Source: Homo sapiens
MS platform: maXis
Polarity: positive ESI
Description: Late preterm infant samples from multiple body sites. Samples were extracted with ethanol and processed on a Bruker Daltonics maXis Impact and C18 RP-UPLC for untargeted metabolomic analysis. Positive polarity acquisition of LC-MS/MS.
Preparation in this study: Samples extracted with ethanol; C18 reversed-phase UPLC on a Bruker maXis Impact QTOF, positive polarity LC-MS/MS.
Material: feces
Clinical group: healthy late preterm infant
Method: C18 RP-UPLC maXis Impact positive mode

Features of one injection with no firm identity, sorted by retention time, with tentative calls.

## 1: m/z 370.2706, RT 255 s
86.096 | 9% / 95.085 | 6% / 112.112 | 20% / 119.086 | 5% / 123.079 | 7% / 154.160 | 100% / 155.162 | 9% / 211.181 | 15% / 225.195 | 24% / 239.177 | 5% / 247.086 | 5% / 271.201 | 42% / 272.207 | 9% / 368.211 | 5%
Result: Tentative composition C19H36N3O4+.
Assigned peaks: m/z 86.096 C5H12N+; m/z 95.085 C7H11+; m/z 112.112 C7H14N+; m/z 119.086 C9H11+; m/z 154.160 C10H20N+; m/z 211.181 C12H23N2O+ loss of C7H13NO3; m/z 225.195 C13H25N2O+ loss of C6H11NO3; m/z 271.201 C14H27N2O3+ loss of C5H9NO

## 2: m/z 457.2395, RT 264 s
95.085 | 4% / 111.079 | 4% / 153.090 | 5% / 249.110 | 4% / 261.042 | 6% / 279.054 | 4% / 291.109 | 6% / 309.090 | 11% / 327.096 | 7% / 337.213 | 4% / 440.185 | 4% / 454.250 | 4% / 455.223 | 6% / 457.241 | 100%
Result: No confident formula. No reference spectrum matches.

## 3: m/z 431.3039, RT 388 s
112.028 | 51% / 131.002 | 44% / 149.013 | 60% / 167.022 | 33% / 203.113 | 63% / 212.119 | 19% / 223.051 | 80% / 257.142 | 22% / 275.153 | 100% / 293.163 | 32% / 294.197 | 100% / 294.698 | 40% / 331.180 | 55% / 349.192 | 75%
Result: No confident formula. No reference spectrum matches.

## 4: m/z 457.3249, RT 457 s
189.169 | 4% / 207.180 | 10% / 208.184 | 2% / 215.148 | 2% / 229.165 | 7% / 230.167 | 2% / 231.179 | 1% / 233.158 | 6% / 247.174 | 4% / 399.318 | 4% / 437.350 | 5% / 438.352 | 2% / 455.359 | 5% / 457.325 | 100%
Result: Possibly a dimer of the ion at 229.165. No confident formula. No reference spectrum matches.

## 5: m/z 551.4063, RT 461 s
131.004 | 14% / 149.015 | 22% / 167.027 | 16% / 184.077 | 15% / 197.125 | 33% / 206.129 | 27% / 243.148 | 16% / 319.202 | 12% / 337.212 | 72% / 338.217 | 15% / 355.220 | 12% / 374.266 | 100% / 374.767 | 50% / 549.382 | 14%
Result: No confident formula. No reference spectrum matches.

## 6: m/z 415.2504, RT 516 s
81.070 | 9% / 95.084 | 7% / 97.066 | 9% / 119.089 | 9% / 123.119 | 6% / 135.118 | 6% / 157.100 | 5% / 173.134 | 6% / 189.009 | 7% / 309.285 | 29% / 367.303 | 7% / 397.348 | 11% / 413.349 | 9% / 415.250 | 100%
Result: Small ions: 135.118 C10H15+, 123.119 C9H15+, 81.070 C6H9+. No confident formula. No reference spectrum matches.

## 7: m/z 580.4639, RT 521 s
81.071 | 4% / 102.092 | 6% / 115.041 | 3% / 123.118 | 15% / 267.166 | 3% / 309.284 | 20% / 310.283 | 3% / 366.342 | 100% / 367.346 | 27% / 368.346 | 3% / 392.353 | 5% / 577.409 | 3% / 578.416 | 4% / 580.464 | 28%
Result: Tentative composition C34H62NO6+. Much of the strong signal is not assigned to this ion.

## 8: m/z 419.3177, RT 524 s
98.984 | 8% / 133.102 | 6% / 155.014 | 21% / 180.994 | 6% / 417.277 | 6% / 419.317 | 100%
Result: Tentative composition C26H43O4+.

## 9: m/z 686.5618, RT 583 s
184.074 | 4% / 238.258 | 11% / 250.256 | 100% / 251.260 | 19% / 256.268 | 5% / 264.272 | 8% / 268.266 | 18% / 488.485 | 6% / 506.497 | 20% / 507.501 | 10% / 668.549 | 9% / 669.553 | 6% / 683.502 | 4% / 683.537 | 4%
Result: Tentatively the lipid HexCer 33:1;O2 (C39H75NO8, [M+H]+).
Assigned peaks: m/z 250.256 C17H32N+; m/z 268.266 C17H34NO+; m/z 488.485 C33H62NO+ loss of C6H14O7; m/z 506.497 C33H64NO2+ loss of C6H12O6; m/z 668.549 C39H74NO7+ loss of H2O

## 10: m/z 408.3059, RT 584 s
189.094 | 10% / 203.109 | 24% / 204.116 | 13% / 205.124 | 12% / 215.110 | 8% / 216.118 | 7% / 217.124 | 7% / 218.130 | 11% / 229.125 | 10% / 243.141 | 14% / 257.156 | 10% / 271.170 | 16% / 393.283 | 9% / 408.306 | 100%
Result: Ranked ion formulas (unconfirmed): C23H42N3OS+ 0.20. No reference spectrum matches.

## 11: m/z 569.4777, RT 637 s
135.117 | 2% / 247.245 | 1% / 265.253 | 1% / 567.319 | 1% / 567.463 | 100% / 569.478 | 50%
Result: Ranked ion formulas (unconfirmed): C34H65O6+ 0.48. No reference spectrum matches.

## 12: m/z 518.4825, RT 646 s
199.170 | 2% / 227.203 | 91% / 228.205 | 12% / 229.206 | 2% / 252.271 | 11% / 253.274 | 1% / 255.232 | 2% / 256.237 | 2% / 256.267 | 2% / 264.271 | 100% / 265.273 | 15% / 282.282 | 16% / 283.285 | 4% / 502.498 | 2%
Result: Ion formula C30H64NO5+; adduct and structure open. This scan alone may not settle the call.
Assigned peaks: m/z 227.203 C14H27O2+; m/z 252.271 C17H34N+; m/z 264.271 C18H34N+; m/z 282.282 C18H36NO+

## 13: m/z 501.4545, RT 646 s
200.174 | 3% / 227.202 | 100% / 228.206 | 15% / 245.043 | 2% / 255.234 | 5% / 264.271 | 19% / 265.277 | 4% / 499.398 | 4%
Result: Tentative composition C30H61O5+. This ion alone may not settle the call.
Assigned peaks: m/z 227.202 C14H27O2+; m/z 255.234 C16H31O2+

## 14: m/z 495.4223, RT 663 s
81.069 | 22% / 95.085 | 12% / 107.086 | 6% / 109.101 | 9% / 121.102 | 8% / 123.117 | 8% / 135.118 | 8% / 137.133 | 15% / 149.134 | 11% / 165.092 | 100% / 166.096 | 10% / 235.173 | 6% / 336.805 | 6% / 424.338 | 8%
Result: Small ions: 149.134 C11H17+, 137.133 C10H17+, 135.118 C10H15+, 121.102 C9H13+, 107.086 C8H11+. No confident formula. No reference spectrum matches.

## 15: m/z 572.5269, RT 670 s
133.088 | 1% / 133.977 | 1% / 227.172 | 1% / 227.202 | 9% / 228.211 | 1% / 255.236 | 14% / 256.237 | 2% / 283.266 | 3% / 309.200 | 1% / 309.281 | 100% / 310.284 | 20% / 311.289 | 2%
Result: Tentative composition C34H70NO5+. This ion alone may not settle the call.
Assigned peaks: m/z 227.202 C14H27O2+; m/z 309.281 C20H37O2+

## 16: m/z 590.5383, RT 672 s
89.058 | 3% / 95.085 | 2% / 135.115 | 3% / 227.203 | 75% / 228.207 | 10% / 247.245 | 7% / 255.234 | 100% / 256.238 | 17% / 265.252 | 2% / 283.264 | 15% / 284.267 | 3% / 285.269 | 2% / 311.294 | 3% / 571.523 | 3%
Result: Likely formula C34H68O6 ([M+NH4]+, ion C34H72NO6+).
Ranked candidates for C34H68O6 [M+NH4]+: CCCCCCCCCCCCCC(=O)OCCOCCOCCOCCOCCCCCCCCCCCC (in silico), p=9%; dodecyl 4-[2-[2-(2-dodecoxyethoxy)ethoxy]ethoxy]butanoate, CCCCCCCCCCCCOCCOCCOCCOCCCC(=O)OCCCCCCCCCCCC, p=3%; other, p=88%
Assigned peaks: m/z 227.203 C14H27O2+; m/z 247.245 C18H31+; m/z 255.234 C16H31O2+; m/z 283.264 C18H35O2+

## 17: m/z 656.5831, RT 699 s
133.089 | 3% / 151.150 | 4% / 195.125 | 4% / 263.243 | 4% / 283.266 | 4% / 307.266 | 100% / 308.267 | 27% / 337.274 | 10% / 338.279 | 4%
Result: Tentative composition C39H78NO6+.
Assigned peaks: m/z 283.266 C18H35O2+; m/z 307.266 C20H35O2+; m/z 337.274 C21H37O3+
